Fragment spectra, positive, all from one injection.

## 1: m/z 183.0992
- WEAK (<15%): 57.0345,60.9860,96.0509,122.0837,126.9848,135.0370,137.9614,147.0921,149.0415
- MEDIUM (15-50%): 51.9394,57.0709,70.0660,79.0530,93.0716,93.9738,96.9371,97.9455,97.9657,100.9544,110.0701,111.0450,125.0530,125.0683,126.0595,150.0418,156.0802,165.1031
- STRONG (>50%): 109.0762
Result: Low-mass fragments fit 109.0762 C6H9N2+. Formula: undetermined. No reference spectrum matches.

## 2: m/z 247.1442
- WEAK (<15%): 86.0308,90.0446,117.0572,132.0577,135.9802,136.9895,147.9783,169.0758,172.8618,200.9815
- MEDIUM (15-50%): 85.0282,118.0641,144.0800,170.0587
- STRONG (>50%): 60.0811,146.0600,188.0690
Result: Low-mass fragments fit 144.0800 C10H10N+, 85.0282 C4H5O2+, 60.0811 C3H10N+. Possible markers: 85.0282 (the acylcarnitine marker). Formula: undetermined. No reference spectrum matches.

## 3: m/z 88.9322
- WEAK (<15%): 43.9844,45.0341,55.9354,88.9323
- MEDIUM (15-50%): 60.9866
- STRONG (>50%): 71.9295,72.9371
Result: Likely inorganic or metal-containing ion.

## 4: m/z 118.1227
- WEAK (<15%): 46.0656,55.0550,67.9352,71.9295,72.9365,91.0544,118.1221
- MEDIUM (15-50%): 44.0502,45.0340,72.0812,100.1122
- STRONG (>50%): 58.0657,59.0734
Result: Losses from the precursor: H2O to 100.1122, C2H6O to 72.0812. Assigned ions: 100.1122 C6H14N+, 72.0812 C4H10N+, 58.0657 C3H8N+, 55.0550 C4H7+, 45.0340 C2H5O+, 44.0502 C2H6N+. Likely N,N-Diethylethanolamine, CCN(CC)CCO (C6H15NO, [M+H]+).
Possible structures for C6H15NO [M+H]+ (probability): N,N-Diethylethanolamine, CCN(CC)CCO: 0.79 | other: 0.21

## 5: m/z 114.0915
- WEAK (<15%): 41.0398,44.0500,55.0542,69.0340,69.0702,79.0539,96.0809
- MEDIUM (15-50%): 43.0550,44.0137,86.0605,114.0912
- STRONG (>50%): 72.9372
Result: Losses from the precursor: C2H4 to 86.0605, CH3NO to 69.0702. Main product ions: 86.0605 C4H8NO+, 69.0702 C5H9+, 69.0340 C4H5O+, 44.0500 C2H6N+, 44.0137 CH2NO+, 43.0550 C3H7+. C6H11NO, seen as [M+H]+; assigned to Caprolactam, OC1=NCCCCC1.

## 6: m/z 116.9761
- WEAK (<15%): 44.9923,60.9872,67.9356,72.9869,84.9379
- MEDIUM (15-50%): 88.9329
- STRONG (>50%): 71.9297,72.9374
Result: Likely inorganic or metal-containing ion.

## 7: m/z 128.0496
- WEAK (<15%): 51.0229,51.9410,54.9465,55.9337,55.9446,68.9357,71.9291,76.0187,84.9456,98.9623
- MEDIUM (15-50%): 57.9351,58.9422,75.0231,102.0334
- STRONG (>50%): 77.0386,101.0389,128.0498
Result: Losses from the precursor: HCN to 101.0389. Likely formula C9H5N ([M+H]+, ion C9H6N+).
Possible structures for C9H5N [M+H]+ (probability): 2,4-diethynylpyridine, C#Cc1ccnc(C#C)c1: 0.07 | 3,4-diethynylpyridine, C#Cc1ccncc1C#C: 0.03 | other: 0.90

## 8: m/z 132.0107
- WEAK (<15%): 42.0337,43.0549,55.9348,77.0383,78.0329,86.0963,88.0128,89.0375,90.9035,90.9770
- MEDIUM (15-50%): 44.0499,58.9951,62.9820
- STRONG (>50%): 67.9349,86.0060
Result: Losses from the precursor: CH2O2 to 86.0060. Main product ions: 86.0060 C3H4NS+, 58.9951 C2H3S+, 44.0499 C2H6N+, 42.0337 C2H4N+. Likely formula C4H5NO2S ([M+H]+, ion C4H6NO2S+).

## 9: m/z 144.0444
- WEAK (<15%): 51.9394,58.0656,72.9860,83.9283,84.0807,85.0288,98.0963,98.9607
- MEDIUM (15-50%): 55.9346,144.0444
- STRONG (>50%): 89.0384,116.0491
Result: Losses from the precursor: CO to 116.0491. Ion formula probably C9H6NO+. This spectrum alone may not be enough to confirm it.

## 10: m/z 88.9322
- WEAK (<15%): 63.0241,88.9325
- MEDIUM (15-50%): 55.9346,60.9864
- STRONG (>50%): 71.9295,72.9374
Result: Likely inorganic or metal-containing ion.

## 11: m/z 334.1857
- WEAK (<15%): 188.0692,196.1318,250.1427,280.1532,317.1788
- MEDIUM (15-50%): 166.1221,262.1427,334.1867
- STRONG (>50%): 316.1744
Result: Losses from the precursor: H2O to 316.1744. Likely formula C15H27NO7 ([M+H]+, ion C15H28NO7+).

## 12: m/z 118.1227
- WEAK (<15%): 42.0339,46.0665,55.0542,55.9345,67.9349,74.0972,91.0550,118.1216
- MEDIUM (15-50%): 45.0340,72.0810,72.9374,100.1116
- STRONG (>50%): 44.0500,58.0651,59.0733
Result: Losses from the precursor: H2O to 100.1116, C2H6O to 72.0810. Likely N,N-Diethylethanolamine, CCN(CC)CCO (C6H15NO, [M+H]+).
Possible structures for C6H15NO [M+H]+ (probability): N,N-Diethylethanolamine, CCN(CC)CCO: 0.79 | other: 0.21

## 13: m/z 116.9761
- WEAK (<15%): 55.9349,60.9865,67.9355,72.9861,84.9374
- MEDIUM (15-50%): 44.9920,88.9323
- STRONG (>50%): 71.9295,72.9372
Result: Likely inorganic or metal-containing ion.

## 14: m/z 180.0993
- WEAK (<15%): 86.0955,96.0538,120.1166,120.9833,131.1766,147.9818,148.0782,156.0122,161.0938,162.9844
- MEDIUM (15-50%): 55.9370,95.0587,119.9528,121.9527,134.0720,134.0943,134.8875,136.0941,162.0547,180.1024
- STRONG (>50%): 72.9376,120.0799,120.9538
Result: Losses from the precursor: CH2O2 to 134.0943. Low-mass fragments fit 120.0799 C8H10N+. Possible markers: 120.0799 (phenylalanine immonium). Formula: undetermined. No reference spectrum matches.

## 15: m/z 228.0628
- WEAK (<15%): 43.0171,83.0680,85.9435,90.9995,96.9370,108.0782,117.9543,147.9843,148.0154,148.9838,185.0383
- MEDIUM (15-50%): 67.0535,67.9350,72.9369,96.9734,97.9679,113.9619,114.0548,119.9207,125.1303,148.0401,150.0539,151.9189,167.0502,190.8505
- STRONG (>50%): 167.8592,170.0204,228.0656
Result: Low-mass fragments fit 114.0548 C5H8NO2+, 67.0535 C5H7+, 43.0171 C2H3O+. Formula: undetermined. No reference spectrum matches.

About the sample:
Organism: Homo sapiens
MS platform: 6545 Q-TOF LC/MS
Project: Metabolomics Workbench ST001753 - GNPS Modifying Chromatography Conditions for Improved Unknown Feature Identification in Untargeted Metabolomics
